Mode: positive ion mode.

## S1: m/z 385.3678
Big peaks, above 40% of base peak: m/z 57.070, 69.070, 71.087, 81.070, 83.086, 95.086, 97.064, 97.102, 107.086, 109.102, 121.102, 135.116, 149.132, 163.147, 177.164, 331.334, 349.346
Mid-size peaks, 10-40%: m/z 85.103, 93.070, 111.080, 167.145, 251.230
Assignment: Mass differences fit 2 H2O to 349.346. Likely formula C24H48O3 ([M+H]+, ion C24H49O3+). Likely class: Fatty Acyls. This scan alone may not settle the call. Estimated probability 0.91. It comes off at 570 s.

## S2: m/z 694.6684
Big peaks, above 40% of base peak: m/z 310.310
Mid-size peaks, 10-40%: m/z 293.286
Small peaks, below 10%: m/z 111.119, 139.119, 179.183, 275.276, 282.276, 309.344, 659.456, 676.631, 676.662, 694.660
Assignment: Ranked ion formulas (unconfirmed): C44H88NO4+, score 0.90. Top candidate: [M+H]+ of C44H87NO4. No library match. It comes off at 570 s.

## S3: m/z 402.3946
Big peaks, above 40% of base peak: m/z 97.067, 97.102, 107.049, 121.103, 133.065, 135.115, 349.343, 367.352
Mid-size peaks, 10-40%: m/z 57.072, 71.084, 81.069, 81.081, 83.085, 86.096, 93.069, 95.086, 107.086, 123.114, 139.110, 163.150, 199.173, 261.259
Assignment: Ion formula C24H52NO3+; adduct and structure open. Another ion of the same compound would help confirm this. It comes off at 571 s.

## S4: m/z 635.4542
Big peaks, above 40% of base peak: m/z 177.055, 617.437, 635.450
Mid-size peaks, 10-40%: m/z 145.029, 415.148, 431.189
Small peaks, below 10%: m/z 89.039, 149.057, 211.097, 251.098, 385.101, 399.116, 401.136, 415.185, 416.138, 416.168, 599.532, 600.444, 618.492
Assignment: [M+H]+ of C37H62O8; a weak lead is COc1cc(C=CC(=O)OCCCCCCCCCCCCCCCCCCCCCCCC(=O)OCC(O)CO)ccc1O or something close to it. This scan alone may not settle the call. Estimated probability 0.50. It comes off at 571 s.
Possible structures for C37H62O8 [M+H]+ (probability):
  0.32 COc1cc(C=CC(=O)OCCCCCCCCCCCCCCCCCCCCCCCC(=O)OCC(O)CO)ccc1O
  0.04 COc1cc(C=CC(=O)OCC(O)COC(=O)CCCCCCCCCCCCCCCCCCCCCCCO)ccc1O (in silico)
  0.64 not listed

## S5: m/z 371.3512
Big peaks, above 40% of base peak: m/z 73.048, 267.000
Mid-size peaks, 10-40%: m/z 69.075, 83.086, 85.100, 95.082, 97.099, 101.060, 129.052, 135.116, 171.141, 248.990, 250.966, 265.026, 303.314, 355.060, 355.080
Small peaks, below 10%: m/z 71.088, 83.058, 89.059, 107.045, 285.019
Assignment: Small ions: 135.116 C10H15+, 101.060 C5H9O2+, 83.086 C6H11+. No confident formula. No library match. It comes off at 572 s.

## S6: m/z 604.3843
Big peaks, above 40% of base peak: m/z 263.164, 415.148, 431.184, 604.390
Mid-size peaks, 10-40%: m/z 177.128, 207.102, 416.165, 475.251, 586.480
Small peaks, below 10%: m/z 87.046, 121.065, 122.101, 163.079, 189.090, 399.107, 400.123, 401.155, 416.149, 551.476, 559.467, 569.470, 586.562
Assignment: Tentative composition C34H54NO8+. Much of the strong signal is not assigned to this ion. It comes off at 572 s.

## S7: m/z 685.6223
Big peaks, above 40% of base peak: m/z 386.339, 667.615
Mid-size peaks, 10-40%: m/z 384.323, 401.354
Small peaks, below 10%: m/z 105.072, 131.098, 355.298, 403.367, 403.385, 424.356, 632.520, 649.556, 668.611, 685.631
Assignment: Likely formula C44H80N2O3 ([M+H]+, ion C44H81N2O3+). Estimated probability 0.87. It comes off at 572 s.
Possible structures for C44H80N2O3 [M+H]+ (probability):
  0.23 CCCCCCCCCCCCCCCCCC(=O)NCc1cccc(CNC(=O)CCCCCCCCCCC(O)CCCCCC)c1
  0.03 CCCCCCCCCCCCCCCCCC(=O)NCc1cccc(CNC(=O)CCCCCCCCCCCCCCCCCO)c1 (in silico)
  0.74 not listed

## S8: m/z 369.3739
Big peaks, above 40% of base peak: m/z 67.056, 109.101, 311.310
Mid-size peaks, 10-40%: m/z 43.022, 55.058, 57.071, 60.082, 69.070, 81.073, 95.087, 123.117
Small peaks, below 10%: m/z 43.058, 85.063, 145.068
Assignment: Ion formula C24H49O2+; adduct and structure open. This scan alone may not settle the call. Much of the strong signal is not assigned to this ion. It comes off at 573 s.

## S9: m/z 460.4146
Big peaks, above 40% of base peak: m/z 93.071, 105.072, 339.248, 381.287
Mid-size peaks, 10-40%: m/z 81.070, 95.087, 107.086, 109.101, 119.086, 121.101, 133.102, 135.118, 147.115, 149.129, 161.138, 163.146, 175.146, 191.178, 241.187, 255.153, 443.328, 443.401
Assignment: Tentative composition C30H54NO2+. It comes off at 573 s.

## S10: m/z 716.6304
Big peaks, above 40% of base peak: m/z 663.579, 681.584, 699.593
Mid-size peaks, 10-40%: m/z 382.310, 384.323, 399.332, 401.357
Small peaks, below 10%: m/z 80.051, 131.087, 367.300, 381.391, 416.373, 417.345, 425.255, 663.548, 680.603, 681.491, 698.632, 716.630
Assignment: Ranked ion formulas (unconfirmed): C42H87NO5P+, score 0.13. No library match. It comes off at 573 s.

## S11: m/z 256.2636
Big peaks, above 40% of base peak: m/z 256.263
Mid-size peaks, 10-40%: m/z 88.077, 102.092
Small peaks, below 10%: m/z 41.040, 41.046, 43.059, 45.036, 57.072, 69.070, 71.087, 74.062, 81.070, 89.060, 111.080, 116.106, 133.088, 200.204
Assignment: Tentative composition C16H34NO+. This scan alone may not settle the call. It comes off at 573 s.

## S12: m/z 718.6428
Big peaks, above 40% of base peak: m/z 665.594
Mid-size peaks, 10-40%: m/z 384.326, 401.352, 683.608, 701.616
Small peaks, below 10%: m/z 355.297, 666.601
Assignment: Mass differences fit NH3 to 701.616, H2O + NH3 to 683.608. Fragments: 701.616 C44H81N2O4+, 665.594 C44H77N2O2+, 384.326 C26H42NO+. Likely formula C44H80N2O4 ([M+NH4]+, ion C44H84N3O4+). Estimated probability 0.72. It comes off at 573 s.
Possible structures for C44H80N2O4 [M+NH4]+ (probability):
  0.30 CCCCCCC(O)CCCCCCCCCCC(=O)NCc1cccc(CNC(=O)CCCCCCCCCCC(O)CCCCCC)c1
  0.08 CCCCCCC(O)CCCCCCCCCCC(=O)NCc1ccc(CNC(=O)CCCCCCCCCCC(O)CCCCCC)cc1
  0.62 not listed

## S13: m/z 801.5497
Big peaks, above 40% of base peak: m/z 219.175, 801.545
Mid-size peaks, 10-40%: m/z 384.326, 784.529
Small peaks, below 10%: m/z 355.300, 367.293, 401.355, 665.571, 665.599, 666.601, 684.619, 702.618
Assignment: [M+NH4]+ of C48H69N3O6; a weak lead is Irganox 3114, CC(C)(C)c1cc(Cn2c(=O)n(Cc3cc(C(C)(C)C)c(O)c(C(C)(C)C)c3)c(=O)n(Cc3cc(C(C)(C)C)c(O)c(C(C)(C)C)c3)c2=O)cc(C(C)(C)C)c1O or something close to it. Estimated probability 0.68. It comes off at 573 s.
Possible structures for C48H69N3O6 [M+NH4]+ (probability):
  0.41 Irganox 3114, CC(C)(C)c1cc(Cn2c(=O)n(Cc3cc(C(C)(C)C)c(O)c(C(C)(C)C)c3)c(=O)n(Cc3cc(C(C)(C)C)c(O)c(C(C)(C)C)c3)c2=O)cc(C(C)(C)C)c1O
  0.59 not listed

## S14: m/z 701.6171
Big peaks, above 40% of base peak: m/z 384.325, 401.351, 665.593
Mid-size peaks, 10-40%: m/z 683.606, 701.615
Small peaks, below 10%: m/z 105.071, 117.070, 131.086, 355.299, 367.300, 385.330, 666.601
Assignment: Mass differences fit H2O to 683.606, 2 H2O to 665.593. Main product ions: 683.606 C44H79N2O3+, 665.593 C44H77N2O2+, 401.351 C26H45N2O+, 384.325 C26H42NO+, 355.299 C25H39O+. [M+H]+ of C44H80N2O4; a weak lead is CCCCCCC(O)CCCCCCCCCCC(=O)NCc1cccc(CNC(=O)CCCCCCCCCCC(O)CCCCCC)c1 or something close to it. Estimated probability 0.55. It comes off at 574 s.
Possible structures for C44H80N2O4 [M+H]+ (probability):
  0.55 CCCCCCC(O)CCCCCCCCCCC(=O)NCc1cccc(CNC(=O)CCCCCCCCCCC(O)CCCCCC)c1
  0.05 CCCCCCC(O)CCCCCCCCCCC(=O)NCc1ccc(CNC(=O)CCCCCCCCCCC(O)CCCCCC)cc1
  0.40 not listed

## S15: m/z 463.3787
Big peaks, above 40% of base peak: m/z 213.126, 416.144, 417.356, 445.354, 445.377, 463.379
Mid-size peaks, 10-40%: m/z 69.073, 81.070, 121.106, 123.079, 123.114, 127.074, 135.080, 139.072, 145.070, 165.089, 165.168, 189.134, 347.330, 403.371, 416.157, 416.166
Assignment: Tentative composition C29H51O4+. This scan alone may not settle the call. Much of the strong signal is not assigned to this ion. It comes off at 574 s.

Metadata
Source given for the study: unidentified soil organisms
Mass spectrometer: TripleTOF 5600
Material: soil
Method: positive mode, TripleTOF 5600
Title: Nitrogen deposition soil samples
